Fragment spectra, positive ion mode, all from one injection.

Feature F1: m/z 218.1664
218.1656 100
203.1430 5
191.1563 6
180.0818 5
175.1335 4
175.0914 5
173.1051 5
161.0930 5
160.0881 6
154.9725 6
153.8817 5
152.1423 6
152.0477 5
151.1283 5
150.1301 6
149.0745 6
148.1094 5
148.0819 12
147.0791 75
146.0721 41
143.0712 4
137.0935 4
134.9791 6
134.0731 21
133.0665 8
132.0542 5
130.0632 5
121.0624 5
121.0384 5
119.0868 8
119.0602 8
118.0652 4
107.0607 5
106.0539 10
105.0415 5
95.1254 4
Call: Low-mass fragments fit 118.0652 C8H8N+. No formula scored well. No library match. It comes off at 1.6 min.

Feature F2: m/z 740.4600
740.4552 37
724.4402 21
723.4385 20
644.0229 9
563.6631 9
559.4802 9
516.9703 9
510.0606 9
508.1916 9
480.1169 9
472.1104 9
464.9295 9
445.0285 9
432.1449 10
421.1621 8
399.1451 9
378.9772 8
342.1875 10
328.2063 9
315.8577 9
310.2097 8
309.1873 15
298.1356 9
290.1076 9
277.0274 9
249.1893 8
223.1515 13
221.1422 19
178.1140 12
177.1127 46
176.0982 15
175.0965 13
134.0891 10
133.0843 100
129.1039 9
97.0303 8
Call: [M+NH4]+ of C32H66O17, probably HO-PEG16-OH, OCCOCCOCCOCCOCCOCCOCCOCCOCCOCCOCCOCCOCCOCCOCCOCCO. It comes off at 1.5 min.
Chance of each structure for C32H66O17 [M+NH4]+: 0.85 HO-PEG16-OH, OCCOCCOCCOCCOCCOCCOCCOCCOCCOCCOCCOCCOCCOCCOCCOCCO | 0.15 other
Assigned peaks: 133.0843 C6H13O3+ (*CCOCCOCCO) | 175.0965 C8H15O4+ | 177.1127 C8H17O4+ (*CCOCCOCCOCCO) | 223.1515 C10H23O5+ (*CCOCCOCCOCCOCCO) | 290.1076 C8H20NO10+ | 309.1873 C14H29O7+ (*CCOCCOCCOCCOCCOCCOCCO) | 328.2063 C24H26N+ | 723.4385 C32H67O17+ loss of NH3 | 740.4552 C32H70NO17+ precursor

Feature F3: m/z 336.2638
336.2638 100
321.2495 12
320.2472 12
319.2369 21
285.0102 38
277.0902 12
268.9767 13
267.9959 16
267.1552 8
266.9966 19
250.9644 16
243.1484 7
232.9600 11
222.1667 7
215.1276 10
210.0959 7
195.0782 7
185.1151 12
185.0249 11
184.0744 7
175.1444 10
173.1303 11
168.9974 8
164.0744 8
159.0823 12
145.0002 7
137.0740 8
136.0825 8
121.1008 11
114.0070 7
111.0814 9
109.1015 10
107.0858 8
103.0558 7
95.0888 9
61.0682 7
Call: Losses from the precursor: NH3 to 319.2369. Low-mass fragments fit 121.1008 C9H13+, 111.0814 C7H11O+, 109.1015 C8H13+, 107.0858 C8H11+. No formula scored well. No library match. It comes off at 1.6 min.

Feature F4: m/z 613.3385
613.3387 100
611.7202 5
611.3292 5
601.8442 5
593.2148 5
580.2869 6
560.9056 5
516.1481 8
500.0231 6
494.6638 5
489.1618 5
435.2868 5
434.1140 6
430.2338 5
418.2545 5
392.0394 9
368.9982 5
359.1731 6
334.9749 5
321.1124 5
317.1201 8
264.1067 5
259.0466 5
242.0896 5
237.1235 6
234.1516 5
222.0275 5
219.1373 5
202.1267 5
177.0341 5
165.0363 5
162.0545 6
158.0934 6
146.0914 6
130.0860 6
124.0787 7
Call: The ion is C26H54NaO14+. This ion alone may not settle the call. It comes off at 1.5 min.

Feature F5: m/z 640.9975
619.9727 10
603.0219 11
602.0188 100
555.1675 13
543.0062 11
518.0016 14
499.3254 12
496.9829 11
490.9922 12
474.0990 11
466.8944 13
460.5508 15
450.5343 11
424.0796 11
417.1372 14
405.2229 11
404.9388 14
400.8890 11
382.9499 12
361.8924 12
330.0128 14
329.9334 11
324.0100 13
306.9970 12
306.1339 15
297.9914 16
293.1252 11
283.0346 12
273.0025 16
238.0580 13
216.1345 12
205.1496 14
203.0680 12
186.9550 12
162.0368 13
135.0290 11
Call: Ion formula probably C22H19BrN8NaO5S2+. It comes off at 1.2 min.

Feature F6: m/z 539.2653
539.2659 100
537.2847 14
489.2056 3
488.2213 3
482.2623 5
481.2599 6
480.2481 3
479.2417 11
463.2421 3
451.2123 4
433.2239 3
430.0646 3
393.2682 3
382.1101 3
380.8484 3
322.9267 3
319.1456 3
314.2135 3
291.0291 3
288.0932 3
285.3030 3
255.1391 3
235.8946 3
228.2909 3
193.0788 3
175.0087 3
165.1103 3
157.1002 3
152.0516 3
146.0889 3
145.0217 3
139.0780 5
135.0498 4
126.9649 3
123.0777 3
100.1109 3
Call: Losses from the precursor: C2H4O2 to 479.2417. Low-mass fragments fit 100.1109 C6H14N+. No formula scored well. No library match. It comes off at 1.4 min.

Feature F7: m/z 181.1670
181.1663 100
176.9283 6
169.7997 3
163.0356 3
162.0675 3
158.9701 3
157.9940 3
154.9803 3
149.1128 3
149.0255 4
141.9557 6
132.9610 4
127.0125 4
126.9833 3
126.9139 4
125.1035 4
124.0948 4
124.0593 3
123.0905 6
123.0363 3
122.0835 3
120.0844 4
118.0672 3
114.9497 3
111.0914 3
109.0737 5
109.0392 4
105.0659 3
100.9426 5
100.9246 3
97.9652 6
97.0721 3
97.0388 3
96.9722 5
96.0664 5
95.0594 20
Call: Losses from the precursor: C4H8 to 125.1035. No formula scored well. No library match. It comes off at 1.7 min.

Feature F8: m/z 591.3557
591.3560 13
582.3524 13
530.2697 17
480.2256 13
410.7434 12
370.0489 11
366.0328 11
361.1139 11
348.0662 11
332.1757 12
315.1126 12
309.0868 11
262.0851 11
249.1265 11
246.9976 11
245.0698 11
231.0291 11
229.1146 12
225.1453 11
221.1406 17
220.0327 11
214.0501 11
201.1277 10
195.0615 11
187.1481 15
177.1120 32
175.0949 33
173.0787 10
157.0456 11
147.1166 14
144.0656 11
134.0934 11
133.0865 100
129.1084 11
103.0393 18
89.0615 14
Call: The ion is C26H55O14+. This ion alone may not settle the call. It comes off at 1.4 min.

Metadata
MS platform: maXis
Study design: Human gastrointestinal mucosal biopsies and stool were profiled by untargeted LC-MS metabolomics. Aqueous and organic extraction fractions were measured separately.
Sample: method: aqueous extract, maXis; run type: blank
Data set: Human dataset
